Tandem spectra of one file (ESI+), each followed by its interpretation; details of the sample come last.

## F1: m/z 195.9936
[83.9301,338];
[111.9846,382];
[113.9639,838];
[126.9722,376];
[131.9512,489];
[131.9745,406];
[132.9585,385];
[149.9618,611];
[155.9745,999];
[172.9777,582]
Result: Likely inorganic or metal-containing ion. tR 497 s.

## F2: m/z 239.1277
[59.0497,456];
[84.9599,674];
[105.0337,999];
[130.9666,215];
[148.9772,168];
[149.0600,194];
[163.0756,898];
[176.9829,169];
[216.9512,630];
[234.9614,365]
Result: C13H19O4+; most likely C13H18O4 as [M+H]+. No structure assigned. This scan alone may not settle the call. tR 501 s.
Annotated peaks: 59.0497 = C3H7O+; 105.0337 = C7H5O+; 149.0600 = C9H9O2+ (C4H10O2 lost); 163.0756 = C10H11O2+ (C3H8O2 lost)

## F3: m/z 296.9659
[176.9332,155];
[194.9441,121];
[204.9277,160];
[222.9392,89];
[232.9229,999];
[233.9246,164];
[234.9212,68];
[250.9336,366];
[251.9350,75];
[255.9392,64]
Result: Likely inorganic or metal-containing ion. tR 500 s.

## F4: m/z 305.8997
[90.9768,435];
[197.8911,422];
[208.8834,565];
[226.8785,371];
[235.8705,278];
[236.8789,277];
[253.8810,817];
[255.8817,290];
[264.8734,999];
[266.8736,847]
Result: Likely inorganic or metal-containing ion. tR 497 s.

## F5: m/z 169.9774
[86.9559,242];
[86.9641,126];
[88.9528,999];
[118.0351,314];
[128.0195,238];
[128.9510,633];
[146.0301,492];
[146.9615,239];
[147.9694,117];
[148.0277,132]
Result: Reads as iron adduct ion (FeC4H6N2O2+). This scan alone may not settle the call. tR 500 s.

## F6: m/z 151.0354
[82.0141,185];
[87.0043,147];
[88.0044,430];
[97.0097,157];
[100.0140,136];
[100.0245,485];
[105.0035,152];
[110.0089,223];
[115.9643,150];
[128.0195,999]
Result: Reads as magnesium adduct ion (MgC5H7N2O2+). This scan alone may not settle the call. tR 496 s.

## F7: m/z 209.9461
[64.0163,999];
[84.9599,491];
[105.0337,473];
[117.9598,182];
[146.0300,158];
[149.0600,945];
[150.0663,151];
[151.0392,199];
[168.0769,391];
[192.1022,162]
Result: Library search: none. No formula scored well. tR 496 s.

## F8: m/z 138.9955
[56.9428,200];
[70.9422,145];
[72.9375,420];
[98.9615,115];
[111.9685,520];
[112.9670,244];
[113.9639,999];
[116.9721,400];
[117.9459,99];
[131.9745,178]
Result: Likely inorganic or metal-containing ion. tR 499 s.

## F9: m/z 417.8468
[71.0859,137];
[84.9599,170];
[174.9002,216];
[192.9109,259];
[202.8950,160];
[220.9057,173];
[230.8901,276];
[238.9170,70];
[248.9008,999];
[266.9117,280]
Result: Likely inorganic or metal-containing ion. tR 501 s.

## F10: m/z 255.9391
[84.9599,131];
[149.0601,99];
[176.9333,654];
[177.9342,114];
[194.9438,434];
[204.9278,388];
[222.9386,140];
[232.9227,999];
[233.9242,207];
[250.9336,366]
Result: Likely inorganic or metal-containing ion. tR 500 s.

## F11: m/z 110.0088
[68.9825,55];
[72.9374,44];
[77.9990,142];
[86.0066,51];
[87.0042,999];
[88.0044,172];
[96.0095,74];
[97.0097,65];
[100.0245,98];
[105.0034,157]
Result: Reads as magnesium adduct ion (MgC3H4NO2+). tR 503 s.

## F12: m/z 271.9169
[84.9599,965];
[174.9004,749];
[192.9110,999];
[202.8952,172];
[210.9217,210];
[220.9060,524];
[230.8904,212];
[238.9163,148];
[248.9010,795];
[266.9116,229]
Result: Likely inorganic or metal-containing ion. tR 497 s.

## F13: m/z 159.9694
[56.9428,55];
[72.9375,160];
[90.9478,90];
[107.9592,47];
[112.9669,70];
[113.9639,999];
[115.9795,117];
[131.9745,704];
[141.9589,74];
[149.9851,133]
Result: Likely inorganic or metal-containing ion. tR 496 s.

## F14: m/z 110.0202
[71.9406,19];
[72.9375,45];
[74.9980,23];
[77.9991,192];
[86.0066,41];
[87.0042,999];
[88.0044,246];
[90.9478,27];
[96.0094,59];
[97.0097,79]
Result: Reads as magnesium adduct ion (MgC2H4N3O+). This scan alone may not settle the call. tR 496 s.

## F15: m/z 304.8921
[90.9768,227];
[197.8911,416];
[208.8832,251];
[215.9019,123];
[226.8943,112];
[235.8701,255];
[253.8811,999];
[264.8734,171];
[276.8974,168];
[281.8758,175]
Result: Likely inorganic or metal-containing ion. tR 502 s.

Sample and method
Instrument: Q Exactive
Run type: blank
Method: C18 positive mode DDA Q Exactive
Project: Maternal Infant Mouse Antibiotics
MassIVE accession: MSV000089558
